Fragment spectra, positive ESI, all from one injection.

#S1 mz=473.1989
(60.0813,6%); (79.0545,3%); (85.0286,35%) <C4H5O2+>; (93.0700,4%) <C7H9+>; (107.0857,4%); (121.1013,6%) <C9H13+>; (122.0271,6%); (130.0864,5%); (144.1021,4%); (149.0963,5%) <C10H13O+>; (167.0705,7%) <C9H11O3+>; (251.1279,9%) <C14H19O4+>; (297.1671,100%) <C14H26NaO5+>; (298.1726,5%)
Result: Tentative composition C20H34NaO11+. tR 2.9 min.

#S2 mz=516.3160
(76.0396,75%) <C2H6NO2+>; (81.0700,17%) <C6H9+>; (95.0857,20%) <C7H11+>; (109.1012,17%) <C8H13+>; (121.1012,26%) <C9H13+>; (135.1171,17%) <C10H15+>; (149.1323,15%) <C11H17+>; (159.0289,9%) <C6H7O5+>; (163.1483,15%) <C12H19+>; (277.2143,15%); (287.2003,19%); (305.2468,19%) <C20H33O2+>; (340.2849,56%) <C20H38NO3+>; (341.2458,100%)
Result: Composition C26H46NO9+; not identified further. tR 4.6 min.

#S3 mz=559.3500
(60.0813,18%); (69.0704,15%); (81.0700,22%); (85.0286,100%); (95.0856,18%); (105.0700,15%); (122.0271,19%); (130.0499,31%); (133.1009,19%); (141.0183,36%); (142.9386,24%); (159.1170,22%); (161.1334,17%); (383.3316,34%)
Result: Low-mass fragments fit 161.1334 C12H17+, 159.1170 C12H15+, 133.1009 C10H13+, 130.0499 C5H8NO3+, 105.0700 C8H9+, 95.0856 C7H11+, 85.0286 C4H5O2+, 81.0700 C6H9+, 69.0704 C5H9+, 60.0813 C3H10N+. Often a marker: 85.0286 (the acylcarnitine marker); isomers are possible. Tentative formulas, best first: C28H52N2O7P+ 0.39; C30H47N4O6+ 0.11. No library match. tR 4.6 min.

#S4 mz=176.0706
(106.0654,2%); (130.0654,100%) <C9H8N+ (loss of CH2O2)>; (131.0688,4%); (134.0602,18%) <C8H8NO+ (loss of C2H2O)>; (135.0638,3%); (176.0708,10%) <precursor>
Result: Tentatively Indole-3-acetic acid, O=C(O)Cc1c[nH]c2ccccc12 or a related isomer (C10H9NO2, [M+H]+). tR 4.2 min.
Possible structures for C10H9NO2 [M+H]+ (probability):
Indole-3-acetic acid, O=C(O)Cc1c[nH]c2ccccc12: 31%
1H-indol-3-ylmethyl formate, O=COCc1c[nH]c2ccccc12: 4%
none of these: 65%

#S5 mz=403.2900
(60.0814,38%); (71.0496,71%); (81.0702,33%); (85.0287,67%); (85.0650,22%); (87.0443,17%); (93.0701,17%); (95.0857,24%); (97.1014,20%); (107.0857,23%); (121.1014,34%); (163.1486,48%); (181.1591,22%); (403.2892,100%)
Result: Low-mass fragments fit 163.1486 C12H19+, 121.1014 C9H13+, 107.0857 C8H11+, 97.1014 C7H13+, 95.0857 C7H11+, 93.0701 C7H9+, 87.0443 C4H7O2+, 85.0650 C5H9O+, 85.0287 C4H5O2+, 81.0702 C6H9+, 71.0496 C4H7O+, 60.0814 C3H10N+. Often a marker: 85.0287 (the acylcarnitine marker); isomers are possible. Formula: undetermined. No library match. tR 3.5 min.

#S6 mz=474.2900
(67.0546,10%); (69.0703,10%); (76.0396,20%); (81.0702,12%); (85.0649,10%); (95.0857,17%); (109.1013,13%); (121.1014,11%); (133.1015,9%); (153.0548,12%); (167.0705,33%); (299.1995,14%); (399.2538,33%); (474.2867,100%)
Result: Low-mass fragments fit 153.0548 C8H9O3+, 133.1015 C10H13+, 121.1014 C9H13+, 109.1013 C8H13+, 95.0857 C7H11+, 85.0649 C5H9O+, 81.0702 C6H9+, 76.0396 C2H6NO2+, 69.0703 C5H9+, 67.0546 C5H7+. Formula: undetermined. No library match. tR 4.2 min.

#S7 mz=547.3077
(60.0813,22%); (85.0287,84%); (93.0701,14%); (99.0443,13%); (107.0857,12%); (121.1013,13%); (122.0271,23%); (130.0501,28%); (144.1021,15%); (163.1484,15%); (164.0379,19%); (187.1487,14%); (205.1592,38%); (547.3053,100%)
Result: Low-mass fragments fit 163.1484 C12H19+, 144.1021 C7H14NO2+, 130.0501 C5H8NO3+, 121.1013 C9H13+, 107.0857 C8H11+, 99.0443 C5H7O2+, 93.0701 C7H9+, 85.0287 C4H5O2+, 60.0813 C3H10N+. Often a marker: 85.0287 (the acylcarnitine marker); isomers are possible. Formula: undetermined. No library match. tR 3.4 min.

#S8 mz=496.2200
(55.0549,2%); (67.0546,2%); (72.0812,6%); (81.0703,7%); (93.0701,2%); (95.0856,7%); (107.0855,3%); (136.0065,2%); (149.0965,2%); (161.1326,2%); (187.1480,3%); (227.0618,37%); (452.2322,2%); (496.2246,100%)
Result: Low-mass fragments fit 161.1326 C12H17+, 149.0965 C10H13O+, 107.0855 C8H11+, 95.0856 C7H11+, 93.0701 C7H9+, 81.0703 C6H9+, 72.0812 C4H10N+, 67.0546 C5H7+, 55.0549 C4H7+. Tentative formulas, best first: C21H38NO10S+ 0.34. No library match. tR 4.9 min.

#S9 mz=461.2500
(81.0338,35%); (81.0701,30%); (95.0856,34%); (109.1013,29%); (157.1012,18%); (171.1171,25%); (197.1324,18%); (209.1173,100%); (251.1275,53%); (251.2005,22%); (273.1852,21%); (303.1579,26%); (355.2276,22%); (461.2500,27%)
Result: Low-mass fragments fit 171.1171 C13H15+, 157.1012 C12H13+, 109.1013 C8H13+, 95.0856 C7H11+, 81.0701 C6H9+, 81.0338 C5H5O+. Tentative formulas, best first: C21H37N2O9+ 0.48; C24H38NaO7+ 0.11. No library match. tR 4.0 min.

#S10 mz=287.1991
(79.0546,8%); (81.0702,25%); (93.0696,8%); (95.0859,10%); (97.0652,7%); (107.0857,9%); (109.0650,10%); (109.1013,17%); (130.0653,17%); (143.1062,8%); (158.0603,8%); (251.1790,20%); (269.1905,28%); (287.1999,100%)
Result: Mass differences fit 2 H2O to 251.1790. Low-mass fragments fit 109.1013 C8H13+, 109.0650 C7H9O+, 107.0857 C8H11+, 97.0652 C6H9O+, 95.0859 C7H11+, 93.0696 C7H9+, 81.0702 C6H9+, 79.0546 C6H7+. Formula: undetermined. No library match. tR 8.6 min.

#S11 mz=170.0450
(60.0449,4%); (69.0702,5%); (72.0448,7%) <C3H6NO+ (loss of C4H2O3)>; (84.0445,5%) <C4H6NO+ (loss of C3H2O3)>; (89.0713,10%); (94.0288,6%) <C5H4NO+ (loss of C2H4O3)>; (95.0129,100%) <C5H3O2+ (loss of C2H5NO2)>; (100.0758,10%); (124.0395,47%) <C6H6NO2+ (loss of CH2O2)>; (124.0756,4%); (128.1436,8%); (130.0499,5%); (152.0343,4%) <C7H6NO3+ (loss of H2O)>; (170.0449,4%) <precursor>
Result: [M+H]+ of C7H7NO4; probably N-(2-furoyl)glycine, O=C(O)CNC(=O)c1ccco1 or a near isomer. tR 7.3 min.
Possible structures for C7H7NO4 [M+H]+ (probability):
N-(2-furoyl)glycine, O=C(O)CNC(=O)c1ccco1: 46%
none of these: 54%

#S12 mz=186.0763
(83.0858,43%) <C6H11+>; (84.9599,7%); (96.0445,11%) <C5H6NO+ (loss of C3H6O3)>; (98.0602,17%) <C5H8NO+ (loss of C3H4O3)>; (100.0758,7%) <C5H10NO+ (loss of C3H2O3)>; (125.1075,23%); (126.0552,25%) <C6H8NO2+ (loss of C2H4O2)>; (126.0915,96%); (127.0950,15%); (138.0551,100%) <C7H8NO2+ (loss of CH4O2)>; (143.1182,12%); (144.0657,37%) <C6H10NO3+ (loss of C2H2O)>; (168.0658,14%) <C8H10NO3+ (loss of H2O)>; (186.0763,16%) <precursor>
Result: Ion C8H12NO4+, likely [M+H-2H2O]+ of C8H15NO6; structure open. tR 3.7 min.
Possible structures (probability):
N-acetylglucosamine, CC(=O)NC1C(O)OC(CO)C(O)C1O as [M+H-2H2O]+: 14%
CC(=O)NC1C2OCC(O2)C(O)C1O as [M+H-H2O]+: 4%
none of these: 82%

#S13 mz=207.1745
(81.0701,12%) <C6H9+>; (95.0492,31%) <C6H7O+>; (95.0857,11%) <C7H11+>; (105.0700,10%) <C8H9+>; (109.1013,11%) <C8H13+ (loss of C6H10O)>; (119.0856,14%) <C9H11+ (loss of C5H12O)>; (125.0962,14%) <C8H13O+ (loss of C6H10)>; (131.0493,13%); (133.0649,100%); (133.1012,14%) <C10H13+ (loss of C4H10O)>; (147.1170,12%) <C11H15+ (loss of C3H8O)>; (161.0963,9%); (189.1639,25%) <C14H21+ (loss of H2O)>; (207.1743,22%) <precursor>
Result: Composition C14H23O+; not identified further. tR 2.9 min.

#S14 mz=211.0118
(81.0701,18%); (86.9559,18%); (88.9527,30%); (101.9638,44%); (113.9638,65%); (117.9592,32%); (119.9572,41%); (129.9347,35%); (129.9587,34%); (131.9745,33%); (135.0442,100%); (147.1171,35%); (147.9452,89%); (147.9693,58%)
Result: Reads as inorganic or metal-containing ion. tR 7.7 min.

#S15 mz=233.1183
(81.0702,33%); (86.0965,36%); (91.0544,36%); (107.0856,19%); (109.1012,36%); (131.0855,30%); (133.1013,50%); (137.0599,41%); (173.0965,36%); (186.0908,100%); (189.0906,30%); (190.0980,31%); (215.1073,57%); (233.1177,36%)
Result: Mass differences fit H2O to 215.1073, C2H4O2 to 173.0965. Low-mass fragments fit 133.1013 C10H13+, 131.0855 C10H11+, 109.1012 C8H13+, 107.0856 C8H11+, 91.0544 C7H7+, 86.0965 C5H12N+, 81.0702 C6H9+. Often a marker: 91.0544 (benzyl or tropylium), 86.0965 (leucine or isoleucine immonium); isomers are possible. Formula: undetermined. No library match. tR 8.7 min.

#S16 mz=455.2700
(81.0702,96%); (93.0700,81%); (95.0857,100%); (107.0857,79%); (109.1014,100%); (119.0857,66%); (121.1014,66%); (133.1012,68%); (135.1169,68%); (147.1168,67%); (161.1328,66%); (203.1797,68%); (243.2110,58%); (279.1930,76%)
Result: Low-mass fragments fit 161.1328 C12H17+, 147.1168 C11H15+, 135.1169 C10H15+, 133.1012 C10H13+, 121.1014 C9H13+, 119.0857 C9H11+, 109.1014 C8H13+, 107.0857 C8H11+, 95.0857 C7H11+, 93.0700 C7H9+, 81.0702 C6H9+. Tentative formulas, best first: C30H35N2O2+ 0.31. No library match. tR 4.2 min.

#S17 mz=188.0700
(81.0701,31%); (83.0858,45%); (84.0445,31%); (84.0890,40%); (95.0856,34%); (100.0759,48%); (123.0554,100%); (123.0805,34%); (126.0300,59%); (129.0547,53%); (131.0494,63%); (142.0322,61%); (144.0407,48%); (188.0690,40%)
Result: Tentative composition C11H10NO2+. This spectrum alone may not be enough to confirm it. Much of the strong signal is not assigned to this ion. tR 8.9 min.

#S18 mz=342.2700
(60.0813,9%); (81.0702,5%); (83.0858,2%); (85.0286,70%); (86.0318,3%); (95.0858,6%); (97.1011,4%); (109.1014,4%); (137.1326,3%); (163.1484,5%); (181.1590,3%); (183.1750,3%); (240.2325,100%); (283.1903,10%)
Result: Low-mass fragments fit 95.0858 C7H11+, 85.0286 C4H5O2+, 60.0813 C3H10N+. Often a marker: 85.0286 (the acylcarnitine marker); isomers are possible. Formula: undetermined. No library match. tR 4.2 min.

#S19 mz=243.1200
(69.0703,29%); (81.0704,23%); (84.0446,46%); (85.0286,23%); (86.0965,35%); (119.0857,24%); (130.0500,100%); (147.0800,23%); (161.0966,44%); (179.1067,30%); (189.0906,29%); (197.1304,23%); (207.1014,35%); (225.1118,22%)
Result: Low-mass fragments fit 119.0857 C9H11+, 86.0965 C5H12N+, 84.0446 C4H6NO+, 81.0704 C6H9+, 69.0703 C5H9+. Often a marker: 86.0965 (leucine or isoleucine immonium), 84.0446 (glutamate or glutamine fragment); isomers are possible. Formula: undetermined. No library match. tR 9.0 min.

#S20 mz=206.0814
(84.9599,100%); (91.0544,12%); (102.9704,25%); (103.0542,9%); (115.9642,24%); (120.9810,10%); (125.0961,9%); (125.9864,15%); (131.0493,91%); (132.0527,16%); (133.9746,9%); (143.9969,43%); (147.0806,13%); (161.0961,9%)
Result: Composition C11H12NO3+; not identified further. Much of the strong signal is not assigned to this ion. tR 5.1 min.

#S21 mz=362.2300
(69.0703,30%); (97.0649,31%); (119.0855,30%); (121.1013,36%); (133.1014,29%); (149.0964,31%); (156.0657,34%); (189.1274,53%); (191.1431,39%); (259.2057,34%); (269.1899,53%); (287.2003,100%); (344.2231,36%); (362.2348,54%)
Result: Low-mass fragments fit 156.0657 C7H10NO3+, 149.0964 C10H13O+, 133.1014 C10H13+, 121.1013 C9H13+, 119.0855 C9H11+, 97.0649 C6H9O+, 69.0703 C5H9+. Tentative formulas, best first: C19H33NNaO4+ 0.22. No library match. tR 4.4 min.

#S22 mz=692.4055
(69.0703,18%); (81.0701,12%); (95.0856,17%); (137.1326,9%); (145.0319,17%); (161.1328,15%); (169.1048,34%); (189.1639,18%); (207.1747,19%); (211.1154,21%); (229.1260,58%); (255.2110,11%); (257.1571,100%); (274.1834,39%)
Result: Low-mass fragments fit 161.1328 C12H17+, 137.1326 C10H17+, 95.0856 C7H11+, 81.0701 C6H9+, 69.0703 C5H9+. Formula: undetermined. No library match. tR 3.9 min.

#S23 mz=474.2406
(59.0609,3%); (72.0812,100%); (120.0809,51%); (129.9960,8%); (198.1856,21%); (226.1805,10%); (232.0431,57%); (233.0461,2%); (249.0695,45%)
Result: Low-mass fragments fit 120.0809 C8H10N+, 72.0812 C4H10N+. Often a marker: 120.0809 (phenylalanine immonium); isomers are possible. Formula: undetermined. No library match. tR 4.9 min.

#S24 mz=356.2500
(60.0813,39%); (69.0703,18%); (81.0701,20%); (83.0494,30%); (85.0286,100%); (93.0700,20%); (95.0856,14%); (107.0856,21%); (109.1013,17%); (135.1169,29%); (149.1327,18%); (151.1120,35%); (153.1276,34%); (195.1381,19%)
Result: Low-mass fragments fit 153.1276 C10H17O+, 151.1120 C10H15O+, 149.1327 C11H17+, 135.1169 C10H15+, 109.1013 C8H13+, 107.0856 C8H11+, 95.0856 C7H11+, 93.0700 C7H9+, 85.0286 C4H5O2+, 83.0494 C5H7O+, 81.0701 C6H9+, 69.0703 C5H9+, 60.0813 C3H10N+. Often a marker: 85.0286 (the acylcarnitine marker); isomers are possible. Formula: undetermined. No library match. tR 4.0 min.

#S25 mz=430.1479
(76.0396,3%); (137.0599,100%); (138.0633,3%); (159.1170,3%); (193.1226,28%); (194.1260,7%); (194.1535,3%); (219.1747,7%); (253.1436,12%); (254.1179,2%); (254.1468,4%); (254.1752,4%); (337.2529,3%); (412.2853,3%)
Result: Tentative formulas, best first: C17H24N3O10+ 0.08. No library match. tR 3.6 min.

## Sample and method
Species: Homo sapiens
MS platform: Q Exactive
Study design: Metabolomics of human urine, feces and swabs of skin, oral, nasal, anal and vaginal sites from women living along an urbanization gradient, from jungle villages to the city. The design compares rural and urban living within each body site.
Material: urine
Method: C18 positive ESI, Q Exactive
Clinical group: healthy
Extract: methanol
Project: Amerindians UrbanizationGradient
Keywords: feces, urine, skin, urban
Accession: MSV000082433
